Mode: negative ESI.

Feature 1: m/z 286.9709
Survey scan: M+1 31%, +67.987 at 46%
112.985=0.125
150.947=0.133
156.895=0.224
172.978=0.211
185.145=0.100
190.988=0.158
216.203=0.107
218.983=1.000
Likely inorganic or metal-containing ion. (p = 0.80). RT 13 s. Energy setting: 25.

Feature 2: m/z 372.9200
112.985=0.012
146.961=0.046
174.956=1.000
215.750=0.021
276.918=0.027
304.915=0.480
Likely inorganic or metal-containing ion. (p = 0.80). RT 20 s. Energy setting: 25.

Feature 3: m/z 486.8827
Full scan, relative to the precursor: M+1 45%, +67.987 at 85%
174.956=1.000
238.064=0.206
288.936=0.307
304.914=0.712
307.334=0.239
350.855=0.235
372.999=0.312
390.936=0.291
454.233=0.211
Likely inorganic or metal-containing ion. (p = 0.80). RT 32 s. Energy setting: 25.

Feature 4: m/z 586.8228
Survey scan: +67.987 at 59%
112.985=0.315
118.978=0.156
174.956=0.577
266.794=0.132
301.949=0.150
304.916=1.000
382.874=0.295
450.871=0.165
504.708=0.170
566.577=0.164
Likely inorganic or metal-containing ion. (p = 0.80). RT 12 s. Energy setting: 25.

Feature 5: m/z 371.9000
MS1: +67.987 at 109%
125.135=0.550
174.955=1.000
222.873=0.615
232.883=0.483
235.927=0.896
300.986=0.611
Likely inorganic or metal-containing ion. (p = 0.65). RT 25 s. Energy setting: 25.

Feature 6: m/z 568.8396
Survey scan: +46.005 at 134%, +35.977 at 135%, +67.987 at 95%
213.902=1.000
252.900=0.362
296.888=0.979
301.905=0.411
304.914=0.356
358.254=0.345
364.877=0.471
Likely inorganic or metal-containing ion. (p = 0.65). RT 34 s. Energy setting: 25.

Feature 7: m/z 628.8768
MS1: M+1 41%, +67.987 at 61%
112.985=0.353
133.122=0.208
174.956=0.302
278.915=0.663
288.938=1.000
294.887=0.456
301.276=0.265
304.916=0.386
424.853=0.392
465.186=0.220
Likely inorganic or metal-containing ion. (p = 0.80). RT 9 s. Energy setting: 25.

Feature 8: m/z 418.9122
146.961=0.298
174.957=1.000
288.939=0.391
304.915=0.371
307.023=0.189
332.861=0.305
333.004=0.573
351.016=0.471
Likely inorganic or metal-containing ion. (p = 0.65) The spectrum may be mixed. RT 43 s. Energy setting: 25.

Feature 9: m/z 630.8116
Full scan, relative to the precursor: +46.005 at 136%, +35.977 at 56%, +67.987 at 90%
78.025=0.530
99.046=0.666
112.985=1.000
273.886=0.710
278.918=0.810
Likely inorganic or metal-containing ion. (p = 0.65). RT 42 s. Energy setting: 25.

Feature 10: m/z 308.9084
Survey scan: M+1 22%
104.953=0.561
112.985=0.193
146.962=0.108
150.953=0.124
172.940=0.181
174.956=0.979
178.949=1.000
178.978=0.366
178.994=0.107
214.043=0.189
Likely inorganic or metal-containing ion. (p = 0.80). RT 40 s. Energy setting: 25.

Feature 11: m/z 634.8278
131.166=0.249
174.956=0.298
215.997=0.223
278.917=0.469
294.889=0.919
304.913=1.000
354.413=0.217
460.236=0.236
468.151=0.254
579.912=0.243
Likely inorganic or metal-containing ion. (p = 0.65). RT 20 s. Energy setting: 25.

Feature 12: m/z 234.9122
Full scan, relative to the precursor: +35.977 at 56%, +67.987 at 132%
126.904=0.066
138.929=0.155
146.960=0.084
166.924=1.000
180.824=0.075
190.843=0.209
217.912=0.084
Likely inorganic or metal-containing ion. (p = 0.80). RT 30 s. Energy setting: 25.

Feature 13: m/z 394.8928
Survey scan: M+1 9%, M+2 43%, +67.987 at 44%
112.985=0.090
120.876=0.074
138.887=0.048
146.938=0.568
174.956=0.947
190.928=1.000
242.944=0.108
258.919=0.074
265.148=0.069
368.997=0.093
Likely inorganic or metal-containing ion. (p = 0.80). RT 35 s. Energy setting: 25.

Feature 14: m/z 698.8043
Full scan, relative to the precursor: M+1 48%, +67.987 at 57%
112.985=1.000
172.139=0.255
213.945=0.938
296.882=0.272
Likely inorganic or metal-containing ion. (p = 0.65). RT 38 s. Energy setting: 25.

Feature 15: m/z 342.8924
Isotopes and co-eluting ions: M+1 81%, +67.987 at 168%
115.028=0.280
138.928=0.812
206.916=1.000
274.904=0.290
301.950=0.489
Likely inorganic or metal-containing ion. (p = 0.65). RT 8 s. Energy setting: 25.

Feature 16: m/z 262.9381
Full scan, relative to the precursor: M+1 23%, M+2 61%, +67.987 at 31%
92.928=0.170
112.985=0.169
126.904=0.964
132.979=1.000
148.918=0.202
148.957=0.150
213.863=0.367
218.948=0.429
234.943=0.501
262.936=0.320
Likely inorganic or metal-containing ion. (p = 0.80). RT 12 s. Energy setting: 25.

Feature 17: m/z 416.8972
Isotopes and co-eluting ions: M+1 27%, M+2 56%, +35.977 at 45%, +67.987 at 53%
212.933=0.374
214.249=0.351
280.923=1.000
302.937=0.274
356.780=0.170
Likely inorganic or metal-containing ion. (p = 0.65). RT 30 s. Energy setting: 25.

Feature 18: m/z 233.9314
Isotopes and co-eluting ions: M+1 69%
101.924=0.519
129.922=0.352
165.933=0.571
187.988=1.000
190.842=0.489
Likely inorganic or metal-containing ion. (p = 0.65). RT 39 s. Energy setting: 25.

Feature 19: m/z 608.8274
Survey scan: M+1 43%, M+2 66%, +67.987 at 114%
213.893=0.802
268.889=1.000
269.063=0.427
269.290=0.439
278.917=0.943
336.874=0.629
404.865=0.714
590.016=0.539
Likely inorganic or metal-containing ion. (p = 0.65). RT 25 s. Energy setting: 25.

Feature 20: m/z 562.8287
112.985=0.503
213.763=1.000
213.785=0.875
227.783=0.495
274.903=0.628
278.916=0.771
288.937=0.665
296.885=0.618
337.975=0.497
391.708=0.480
Likely inorganic or metal-containing ion. (p = 0.65). RT 12 s. Energy setting: 25.

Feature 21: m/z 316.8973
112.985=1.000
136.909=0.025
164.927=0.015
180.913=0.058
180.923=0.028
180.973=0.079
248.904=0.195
Likely inorganic or metal-containing ion. (p = 0.80) The spectrum may be mixed. RT 23 s. Energy setting: 25.

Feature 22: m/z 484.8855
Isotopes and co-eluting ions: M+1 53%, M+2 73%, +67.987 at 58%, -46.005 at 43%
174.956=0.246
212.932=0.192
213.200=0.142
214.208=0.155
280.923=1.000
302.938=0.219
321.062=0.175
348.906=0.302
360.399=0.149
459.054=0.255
Likely inorganic or metal-containing ion. (p = 0.80). RT 39 s. Energy setting: 25.

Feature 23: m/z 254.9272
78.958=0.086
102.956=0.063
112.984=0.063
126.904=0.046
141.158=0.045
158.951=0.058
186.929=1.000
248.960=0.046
Likely inorganic or metal-containing ion. (p = 0.80) The spectrum may be mixed. RT 19 s. Energy setting: 25.

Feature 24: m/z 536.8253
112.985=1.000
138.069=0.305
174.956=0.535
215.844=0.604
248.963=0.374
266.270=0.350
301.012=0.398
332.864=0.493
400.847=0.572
Likely inorganic or metal-containing ion. (p = 0.65) The spectrum may be mixed. RT 27 s. Energy setting: 25.

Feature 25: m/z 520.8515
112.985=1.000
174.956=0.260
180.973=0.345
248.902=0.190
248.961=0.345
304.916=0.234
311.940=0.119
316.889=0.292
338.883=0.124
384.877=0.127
Likely inorganic or metal-containing ion. (p = 0.80) The spectrum may be mixed. RT 34 s. Energy setting: 25.

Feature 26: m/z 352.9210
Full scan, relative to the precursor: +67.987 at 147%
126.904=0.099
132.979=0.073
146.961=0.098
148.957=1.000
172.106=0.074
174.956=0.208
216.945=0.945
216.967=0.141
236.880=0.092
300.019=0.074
Likely inorganic or metal-containing ion. (p = 0.80). RT 11 s. Energy setting: 25.

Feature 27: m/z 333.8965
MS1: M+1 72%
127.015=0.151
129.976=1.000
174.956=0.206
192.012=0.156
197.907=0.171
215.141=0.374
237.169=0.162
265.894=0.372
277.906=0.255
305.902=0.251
Likely inorganic or metal-containing ion. (p = 0.80). RT 20 s. Energy setting: 25.

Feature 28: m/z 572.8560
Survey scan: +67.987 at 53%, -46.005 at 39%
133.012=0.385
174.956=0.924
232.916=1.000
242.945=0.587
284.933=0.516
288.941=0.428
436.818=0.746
Likely inorganic or metal-containing ion. (p = 0.65). RT 17 s. Energy setting: 25.

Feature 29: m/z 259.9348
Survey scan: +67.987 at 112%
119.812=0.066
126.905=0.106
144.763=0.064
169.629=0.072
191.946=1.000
Likely inorganic or metal-containing ion. This scan alone may not settle the call. (p = 0.78). RT 7 s. Energy setting: 25.

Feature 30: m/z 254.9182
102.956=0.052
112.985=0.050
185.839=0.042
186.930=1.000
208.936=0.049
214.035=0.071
Likely inorganic or metal-containing ion. (p = 0.80) The spectrum may be mixed. RT 19 s. Energy setting: 25.

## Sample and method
Organism: Homo sapiens
Acquired on: ABI Sciex 6600 TripleTOF
Study design: Untargeted metabolomics of wild-type and circLARP2-deficient (CRISPR knockout) PLC hepatocellular carcinoma cells. The study asks how loss of this circular RNA changes cellular metabolism and lipid content.
Strain: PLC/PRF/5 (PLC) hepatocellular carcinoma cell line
Genotype: wild type
Material: Cultured cells
This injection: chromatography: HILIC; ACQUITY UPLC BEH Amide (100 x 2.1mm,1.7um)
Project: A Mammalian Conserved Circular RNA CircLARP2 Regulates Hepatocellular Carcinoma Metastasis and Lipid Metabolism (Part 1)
